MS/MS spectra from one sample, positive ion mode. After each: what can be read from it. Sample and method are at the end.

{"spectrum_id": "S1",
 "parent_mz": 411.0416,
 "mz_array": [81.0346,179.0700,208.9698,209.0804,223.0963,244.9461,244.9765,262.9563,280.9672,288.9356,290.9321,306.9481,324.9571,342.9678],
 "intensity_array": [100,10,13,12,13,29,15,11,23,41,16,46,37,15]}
Reads as inorganic or metal-containing ion. Estimated probability 0.80. RT = 4.8 min

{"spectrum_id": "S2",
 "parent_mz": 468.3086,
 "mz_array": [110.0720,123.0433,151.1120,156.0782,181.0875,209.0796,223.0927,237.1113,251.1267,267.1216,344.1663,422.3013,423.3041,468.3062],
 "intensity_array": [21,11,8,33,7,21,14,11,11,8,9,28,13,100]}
Likely formula C24H41N3O6 ([M+H]+, ion C24H42N3O6+). A better scan would help confirm this. Estimated probability 0.71. RT = 4.6 min.
Assigned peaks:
  m/z 468.3062 C24H42N3O6+ (precursor)
  m/z 422.3013 C23H40N3O4+ (CH2O2 lost)
  m/z 267.1216 C12H17N3O4+•
  m/z 251.1267 C12H17N3O3+•
  m/z 223.0927 C7H15N2O6+
  m/z 181.0875 C10H13O3+
  m/z 156.0782 C6H10N3O2+
  m/z 151.1120 C10H15O+
  m/z 110.0720 C5H8N3+

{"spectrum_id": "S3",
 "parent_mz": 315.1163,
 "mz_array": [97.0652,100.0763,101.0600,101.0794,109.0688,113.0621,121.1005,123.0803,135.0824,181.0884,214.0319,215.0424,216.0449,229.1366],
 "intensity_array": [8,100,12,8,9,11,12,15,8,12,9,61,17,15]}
Tentative composition C17H19N2O2S+. Class: Benzothiazines. Estimated probability 0.59. RT = 5.1 min.
Candidates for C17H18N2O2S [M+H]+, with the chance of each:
  CC(=O)NCCCN1c2ccccc2S(=O)c2ccccc21 (in silico) (20%)
  other (80%)
Assigned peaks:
  m/z 214.0319 C12H8NOS+
  m/z 181.0884 C13H11N+•
  m/z 101.0600 C5H9O2+
  m/z 100.0763 C5H10NO+
  m/z 97.0652 C6H9O+

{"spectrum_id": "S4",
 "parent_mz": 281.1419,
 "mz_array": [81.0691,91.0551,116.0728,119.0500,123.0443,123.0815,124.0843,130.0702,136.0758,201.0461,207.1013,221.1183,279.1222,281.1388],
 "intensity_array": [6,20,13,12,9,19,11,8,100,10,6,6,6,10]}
Tentative formulas, best first: C15H22ClN2O+, score 0.10. Small ions: 91.0551 C7H7+. RT = 0.7 min

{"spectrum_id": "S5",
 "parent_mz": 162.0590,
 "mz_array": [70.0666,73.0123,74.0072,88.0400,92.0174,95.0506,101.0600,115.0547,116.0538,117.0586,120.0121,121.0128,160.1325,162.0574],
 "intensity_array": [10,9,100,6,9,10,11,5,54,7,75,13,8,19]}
Likely formula C6H11NO2S ([M+H]+, ion C6H12NO2S+). Class: Carboxylic acids and derivatives. A better scan would help confirm this. Estimated probability 0.91. RT = 0.3 min.
Candidates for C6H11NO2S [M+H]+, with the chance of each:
  S-allyl-L-cysteine, C=CCSCC(N)C(=O)O (34%)
  other (66%)
Assigned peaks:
  m/z 162.0574 C6H12NO2S+ (precursor)
  m/z 120.0121 C3H6NO2S+ (C3H6 lost)
  m/z 116.0538 C5H10NS+ (CH2O2 lost)
  m/z 101.0600 C5H9O2+ (CH3NS lost)
  m/z 92.0174 C2H6NOS+ (C4H6O lost)
  m/z 88.0400 C3H6NO2+ (C3H6S lost)
  m/z 74.0072 C2H4NS+ (C4H8O2 lost)

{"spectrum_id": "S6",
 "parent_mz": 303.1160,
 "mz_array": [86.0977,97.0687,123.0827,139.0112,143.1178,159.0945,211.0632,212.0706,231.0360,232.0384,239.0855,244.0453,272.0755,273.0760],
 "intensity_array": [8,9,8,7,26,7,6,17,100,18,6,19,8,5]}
Tentative formulas, best first: C16H19N2O2S+, score 0.53. If right, neutral C16H18N2O2S, [M+H]+. Assuming C16H19N2O2S+: fragment formulas: 272.0755 C15H14NO2S+, 244.0453 C13H10NO2S+, 239.0855 C11H15N2O2S+, 212.0706 C13H10NO2+, 86.0977 C5H12N+. RT = 3.4 min

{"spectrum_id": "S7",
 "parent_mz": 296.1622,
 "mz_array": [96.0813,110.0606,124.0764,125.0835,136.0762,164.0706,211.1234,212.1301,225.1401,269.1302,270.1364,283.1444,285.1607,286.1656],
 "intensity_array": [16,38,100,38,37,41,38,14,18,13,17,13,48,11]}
Small ions: 124.0764 C7H10NO+, 96.0813 C6H10N+. RT = 4.6 min

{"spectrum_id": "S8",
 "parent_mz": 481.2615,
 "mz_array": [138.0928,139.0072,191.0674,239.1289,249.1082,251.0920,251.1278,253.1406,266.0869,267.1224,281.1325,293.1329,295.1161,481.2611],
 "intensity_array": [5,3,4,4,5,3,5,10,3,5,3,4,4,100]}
Tentative composition C20H42NaO11+. Another ion of the same compound would help confirm this. RT = 3.6 min

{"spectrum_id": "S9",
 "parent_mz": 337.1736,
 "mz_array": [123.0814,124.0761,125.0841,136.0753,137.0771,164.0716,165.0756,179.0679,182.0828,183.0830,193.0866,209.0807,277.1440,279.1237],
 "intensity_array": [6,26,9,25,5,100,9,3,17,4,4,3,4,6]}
Tentative composition C17H25N2O5+. Estimated probability 0.54. RT = 4.1 min.
Assigned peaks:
  m/z 279.1237 C15H19O5+ (C2H6N2 lost)
  m/z 193.0866 C11H13O3+
  m/z 182.0828 C9H12NO3+
  m/z 164.0716 C9H10NO2+
  m/z 124.0761 C7H10NO+

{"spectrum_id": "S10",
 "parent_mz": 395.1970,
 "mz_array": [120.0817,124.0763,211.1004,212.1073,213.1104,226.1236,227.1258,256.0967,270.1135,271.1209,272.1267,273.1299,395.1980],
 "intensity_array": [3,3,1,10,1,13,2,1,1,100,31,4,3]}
Tentative composition C23H27N2O4+. A better scan would help confirm this. Estimated probability 0.80. RT = 4.0 min.
Assigned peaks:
  m/z 395.1980 C23H27N2O4+ (precursor)
  m/z 271.1209 C16H17NO3+•
  m/z 226.1236 C15H16NO+
  m/z 212.1073 C14H14NO+

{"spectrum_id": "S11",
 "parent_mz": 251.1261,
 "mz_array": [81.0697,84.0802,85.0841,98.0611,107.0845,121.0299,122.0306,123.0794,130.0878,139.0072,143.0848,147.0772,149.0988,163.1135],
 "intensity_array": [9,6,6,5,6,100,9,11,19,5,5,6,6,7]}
Small ions: 147.0772 C5H11N2O3+, 98.0611 C5H8NO+, 81.0697 C6H9+. RT = 3.8 min

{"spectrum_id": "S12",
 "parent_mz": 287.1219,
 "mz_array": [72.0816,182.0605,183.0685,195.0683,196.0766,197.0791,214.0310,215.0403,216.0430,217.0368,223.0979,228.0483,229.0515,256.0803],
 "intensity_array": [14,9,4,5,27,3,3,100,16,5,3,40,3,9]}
[M+H]+ of C16H18N2OS; a weak lead is 10-[3-(methylamino)propyl]phenothiazin-3-ol, CNCCCN1c2ccccc2Sc2cc(O)ccc21 or something close to it. Class: Benzothiazines. Estimated probability 0.50. RT = 4.2 min.
Candidates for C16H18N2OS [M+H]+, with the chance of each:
  10-[3-(methylamino)propyl]phenothiazin-3-ol, CNCCCN1c2ccccc2Sc2cc(O)ccc21 (18%)
  other (82%)
Assigned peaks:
  m/z 256.0803 C15H14NOS+ (CH5N lost)
  m/z 228.0483 C13H10NOS+ (C3H9N lost)
  m/z 215.0403 C12H9NOS+•
  m/z 196.0766 C13H10NO+ (C3H9NS lost)
  m/z 182.0605 C12H8NO+
  m/z 72.0816 C4H10N+

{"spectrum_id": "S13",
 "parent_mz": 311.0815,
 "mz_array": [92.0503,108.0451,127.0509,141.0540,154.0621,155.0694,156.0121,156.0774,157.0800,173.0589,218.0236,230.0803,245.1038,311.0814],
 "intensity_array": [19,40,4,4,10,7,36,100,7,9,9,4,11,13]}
Likely Sulfadimethoxine, COc1cc(NS(=O)(=O)c2ccc(N)cc2)nc(OC)n1 (C12H14N4O4S, [M+H]+). Class: Benzene and substituted derivatives. Estimated probability 0.79. RT = 4.4 min.
Candidates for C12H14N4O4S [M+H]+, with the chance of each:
  Sulfadimethoxine, COc1cc(NS(=O)(=O)c2ccc(N)cc2)nc(OC)n1 (79%)
  sulphamoprine, COc1cc(OC)nc(NS(=O)(=O)c2ccc(N)cc2)n1 (9%)
  Sulfadoxine, COc1ncnc(NS(=O)(=O)c2ccc(N)cc2)c1OC (5%)
  other (7%)
Assigned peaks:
  m/z 311.0814 C12H15N4O4S+ (precursor)
  m/z 245.1038 C12H13N4O2+ (H2O2S lost)
  m/z 218.0236 C6H8N3O4S+ (*S(=O)(=O)Nc1cc(OC)nc(OC)n1)
  m/z 156.0774 C6H10N3O2+ (*Nc1cc(OC)nc(OC)n1)
  m/z 156.0121 C6H6NO2S+ (*S(=O)(=O)c1ccc(N)cc1)
  m/z 154.0621 C6H8N3O2+ (*Nc1cc(OC)nc(OC)n1)
  m/z 108.0451 C6H6NO+
  m/z 92.0503 C6H6N+ (*c1ccc(N)cc1)

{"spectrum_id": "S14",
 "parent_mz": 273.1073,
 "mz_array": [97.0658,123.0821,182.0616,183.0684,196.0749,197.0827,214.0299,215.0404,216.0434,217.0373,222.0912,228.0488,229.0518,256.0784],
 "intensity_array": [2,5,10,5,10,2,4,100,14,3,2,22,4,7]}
Tentative composition C15H17N2OS+. Class: Benzothiazines. Estimated probability 0.67. RT = 4.1 min.
Assigned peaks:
  m/z 228.0488 C13H10NOS+ (C2H7N lost)
  m/z 215.0404 C12H9NOS+•
  m/z 182.0616 C12H8NO+ (C3H9NS lost)

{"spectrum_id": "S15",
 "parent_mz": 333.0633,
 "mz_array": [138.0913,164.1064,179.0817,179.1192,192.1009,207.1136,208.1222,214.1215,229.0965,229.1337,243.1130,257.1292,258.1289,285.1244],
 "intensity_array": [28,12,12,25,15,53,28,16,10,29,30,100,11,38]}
Ion formula C12H14N4NaO4S+; adduct and structure open. Another ion of the same compound would help confirm this. Some main peaks are unassigned, so the spectrum may be mixed. RT = 4.4 min

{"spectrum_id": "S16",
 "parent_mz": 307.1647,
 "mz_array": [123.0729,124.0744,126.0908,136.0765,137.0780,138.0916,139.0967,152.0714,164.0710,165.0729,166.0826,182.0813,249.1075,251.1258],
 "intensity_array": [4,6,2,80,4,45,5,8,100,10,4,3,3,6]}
Ion formula C16H23N2O4+; adduct and structure open. A better scan would help confirm this. Estimated probability 0.91. RT = 3.8 min.
Assigned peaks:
  m/z 164.0710 C9H10NO2+
  m/z 152.0714 C8H10NO2+
  m/z 138.0916 C8H12NO+
  m/z 136.0765 C8H10NO+

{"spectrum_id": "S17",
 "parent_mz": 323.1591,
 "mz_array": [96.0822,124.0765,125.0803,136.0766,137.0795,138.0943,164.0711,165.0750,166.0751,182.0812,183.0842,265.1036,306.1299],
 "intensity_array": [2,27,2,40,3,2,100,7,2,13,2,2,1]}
Tentative composition C16H23N2O5+. Estimated probability 0.51. RT = 3.7 min.
Assigned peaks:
  m/z 182.0812 C9H12NO3+
  m/z 164.0711 C9H10NO2+
  m/z 136.0766 C8H10NO+
  m/z 124.0765 C7H10NO+

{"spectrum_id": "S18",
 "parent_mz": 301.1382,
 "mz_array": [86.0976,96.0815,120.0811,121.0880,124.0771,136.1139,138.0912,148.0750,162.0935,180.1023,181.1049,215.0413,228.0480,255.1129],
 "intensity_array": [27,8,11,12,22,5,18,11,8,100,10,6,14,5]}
Ion formula C17H21N2OS+; adduct and structure open. A better scan would help confirm this. RT = 4.3 min

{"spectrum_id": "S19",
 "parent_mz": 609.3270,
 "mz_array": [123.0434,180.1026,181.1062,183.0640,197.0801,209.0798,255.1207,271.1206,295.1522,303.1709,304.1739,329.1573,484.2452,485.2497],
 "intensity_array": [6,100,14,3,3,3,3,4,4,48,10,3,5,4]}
Likely formula C33H44N4O7 ([M+H]+, ion C33H45N4O7+). Estimated probability 0.83. RT = 5.0 min.
Candidates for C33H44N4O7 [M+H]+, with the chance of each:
  CCC1=C(C)C(Cc2[nH]c(Cc3[nH]c(CC4NC(=O)C(C)=C4CCO)c(C)c3CCC(=O)O)c(CCC(=O)O)c2C)NC1=O (30%)
  CC=C1C(=O)NC(Cc2[nH]c(Cc3[nH]c(=CC4NC(=O)C(C)C4CC)c(=CO)c3CCC(=O)O)c(CCC(=O)O)c2C)C1C (4%)
  CCC1C(=O)NC(Cc2[nH]c(Cc3[nH]c(C=C4NC(=O)C(C)C4CC)c(C)c3CCC(=O)O)c(CCC(=O)O)c2C)C1=CO (4%)
  other (62%)
Assigned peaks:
  m/z 484.2452 C26H34N3O6+
  m/z 303.1709 C17H23N2O3+
  m/z 180.1026 C10H14NO2+

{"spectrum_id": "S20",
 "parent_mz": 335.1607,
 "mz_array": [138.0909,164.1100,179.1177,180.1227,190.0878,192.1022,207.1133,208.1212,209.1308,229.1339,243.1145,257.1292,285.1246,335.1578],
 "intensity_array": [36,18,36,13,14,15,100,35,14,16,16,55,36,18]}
Likely formula C17H22N2O5 ([M+H]+, ion C17H23N2O5+). Estimated probability 0.76. RT = 4.4 min.
Assigned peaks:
  m/z 335.1578 C17H23N2O5+ (precursor)
  m/z 285.1246 C16H17N2O3+ (CH6O2 lost)
  m/z 257.1292 C15H17N2O2+ (C2H6O3 lost)
  m/z 243.1145 C14H15N2O2+ (C3H8O3 lost)
  m/z 229.1339 C14H17N2O+
  m/z 208.1212 C11H16N2O2+•
  m/z 207.1133 C11H15N2O2+
  m/z 192.1022 C11H14NO2+
  m/z 190.0878 C11H12NO2+
  m/z 179.1177 C10H15N2O+

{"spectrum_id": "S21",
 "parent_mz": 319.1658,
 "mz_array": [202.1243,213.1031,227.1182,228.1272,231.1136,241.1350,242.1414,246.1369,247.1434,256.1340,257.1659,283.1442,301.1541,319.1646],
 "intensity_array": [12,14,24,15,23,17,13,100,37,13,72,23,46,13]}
Likely formula C17H22N2O4 ([M+H]+, ion C17H23N2O4+). Estimated probability 0.70. RT = 4.0 min.
Assigned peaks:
  m/z 319.1646 C17H23N2O4+ (precursor)
  m/z 283.1442 C17H19N2O2+ (2 H2O lost)
  m/z 257.1659 C16H21N2O+ (CH2O3 lost)
  m/z 256.1340 C16H18NO2+ (CH5NO2 lost)
  m/z 246.1369 C14H18N2O2+•
  m/z 242.1414 C15H18N2O+•
  m/z 241.1350 C15H17N2O+ (C2H6O3 lost)
  m/z 231.1136 C13H15N2O2+ (C4H8O2 lost)
  m/z 228.1272 C14H16N2O+•
  m/z 227.1182 C14H15N2O+ (C3H8O3 lost)
  m/z 213.1031 C13H13N2O+
  m/z 202.1243 C13H16NO+

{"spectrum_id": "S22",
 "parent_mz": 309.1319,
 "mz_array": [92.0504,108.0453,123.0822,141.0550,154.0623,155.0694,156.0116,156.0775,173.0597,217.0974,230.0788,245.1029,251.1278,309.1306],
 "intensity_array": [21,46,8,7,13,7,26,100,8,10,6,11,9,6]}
Small ions: 108.0453 C6H6NO+, 92.0504 C6H6N+. RT = 4.5 min

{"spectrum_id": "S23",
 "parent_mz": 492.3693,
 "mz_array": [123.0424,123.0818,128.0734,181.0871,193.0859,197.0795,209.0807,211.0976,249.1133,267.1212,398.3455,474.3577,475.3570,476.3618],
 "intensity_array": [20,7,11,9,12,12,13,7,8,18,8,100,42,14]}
Tentative composition C29H50NO5+. Estimated probability 0.80. RT = 4.6 min.
Assigned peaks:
  m/z 474.3577 C29H48NO4+ (H2O lost)
  m/z 398.3455 C27H44NO+ (C2H6O4 lost)
  m/z 249.1133 C14H17O4+
  m/z 211.0976 C11H15O4+
  m/z 193.0859 C11H13O3+
  m/z 181.0871 C10H13O3+

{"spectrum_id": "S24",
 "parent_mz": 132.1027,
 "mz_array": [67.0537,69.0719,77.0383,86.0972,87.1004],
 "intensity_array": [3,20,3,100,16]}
[M+H]+ of C6H13NO2; probably Isoleucine, CCC(C)C(N)C(=O)O or a near isomer. Estimated probability 0.82. RT = 0.4 min.
Candidates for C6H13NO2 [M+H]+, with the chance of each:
  Isoleucine, CCC(C)C(N)C(=O)O (82%)
  other (18%)
Assigned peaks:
  m/z 86.0972 C5H12N+ (CH2O2 lost)

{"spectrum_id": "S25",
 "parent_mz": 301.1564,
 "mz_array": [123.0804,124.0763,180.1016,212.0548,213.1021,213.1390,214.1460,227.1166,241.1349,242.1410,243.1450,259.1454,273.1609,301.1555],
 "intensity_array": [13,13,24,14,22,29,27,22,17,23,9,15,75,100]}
Tentative composition C17H21N2O3+. Another ion of the same compound would help confirm this. Estimated probability 0.58. RT = 4.9 min.
Assigned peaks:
  m/z 301.1555 C17H21N2O3+ (precursor)
  m/z 273.1609 C16H21N2O2+ (CO lost)
  m/z 259.1454 C15H19N2O2+ (C2H2O lost)
  m/z 241.1349 C15H17N2O+ (C2H4O2 lost)
  m/z 213.1390 C14H17N2+ (C3H4O3 lost)
  m/z 213.1021 C13H13N2O+ (C4H8O2 lost)
  m/z 124.0763 C7H10NO+

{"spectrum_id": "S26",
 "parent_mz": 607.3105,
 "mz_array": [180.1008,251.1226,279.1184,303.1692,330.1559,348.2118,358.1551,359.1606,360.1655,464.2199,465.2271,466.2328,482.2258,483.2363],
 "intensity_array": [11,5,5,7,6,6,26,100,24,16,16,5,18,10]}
Likely formula C33H42N4O7 ([M+H]+, ion C33H43N4O7+). Class: Tetrapyrroles and derivatives. Estimated probability 0.89. RT = 4.4 min.
Assigned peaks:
  m/z 465.2271 C28H33O6+
  m/z 464.2199 C26H30N3O5+
  m/z 359.1606 C19H23N2O5+
  m/z 358.1551 C22H20N3O2+
  m/z 330.1559 C15H24NO7+

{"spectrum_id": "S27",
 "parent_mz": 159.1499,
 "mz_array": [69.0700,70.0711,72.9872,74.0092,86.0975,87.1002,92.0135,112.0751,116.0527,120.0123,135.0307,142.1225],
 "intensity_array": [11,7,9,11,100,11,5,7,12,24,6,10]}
Likely formula C8H18N2O ([M+H]+, ion C8H19N2O+). Estimated probability 0.89. RT = 0.4 min.
Assigned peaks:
  m/z 142.1225 C8H16NO+ (NH3 lost)
  m/z 86.0975 C5H12N+ (C3H7NO lost)
  m/z 69.0700 C5H9+ (C3H10N2O lost)

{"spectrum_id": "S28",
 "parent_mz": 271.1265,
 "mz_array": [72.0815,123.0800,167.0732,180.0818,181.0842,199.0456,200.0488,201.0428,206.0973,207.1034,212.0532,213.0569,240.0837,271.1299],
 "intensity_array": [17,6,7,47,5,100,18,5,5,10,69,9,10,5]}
[M+H]+ of C16H18N2S; best candidate, uncertain: N-Desmethylpromazine, CNCCCN1c2ccccc2Sc2ccccc21. Class: Benzothiazines. Estimated probability 0.60. RT = 4.8 min.
Candidates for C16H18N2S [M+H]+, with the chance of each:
  N-Desmethylpromazine, CNCCCN1c2ccccc2Sc2ccccc21 (60%)
  other (40%)
Assigned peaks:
  m/z 271.1299 C16H19N2S+ (precursor)
  m/z 212.0532 C13H10NS+ (C3H9N lost)
  m/z 206.0973 C15H12N+ (CH7NS lost)
  m/z 199.0456 C12H9NS+•
  m/z 180.0818 C13H10N+ (C3H9NS lost)
  m/z 72.0815 C4H10N+

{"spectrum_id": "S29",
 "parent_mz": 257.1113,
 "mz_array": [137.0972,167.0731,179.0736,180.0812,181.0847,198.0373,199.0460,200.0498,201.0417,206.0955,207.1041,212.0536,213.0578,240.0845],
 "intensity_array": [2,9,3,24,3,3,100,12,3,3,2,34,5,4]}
[M+H]+ of C15H16N2S; best candidate, uncertain: Dinorpromazine, NCCCN1c2ccccc2Sc2ccccc21. Class: Benzothiazines. Estimated probability 0.62. RT = 4.7 min.
Candidates, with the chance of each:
  Dinorpromazine, NCCCN1c2ccccc2Sc2ccccc21 as [M+H]+ (62%)
  10-prop-2-enylphenothiazine, C=CCN1c2ccccc2Sc2ccccc21 as [M+NH4]+ (4%)
  other (34%)
Assigned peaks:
  m/z 240.0845 C15H14NS+ (NH3 lost)
  m/z 212.0536 C13H10NS+ (C2H7N lost)
  m/z 199.0460 C12H9NS+•
  m/z 180.0812 C13H10N+ (C2H7NS lost)

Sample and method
Species named by the depositors: Homo sapiens
MS platform: maXis
This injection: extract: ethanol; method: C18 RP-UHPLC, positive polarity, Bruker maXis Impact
Study: CIAO C18-LC-MS/MS Positive Polarity
Tags: fecal, plasma, food
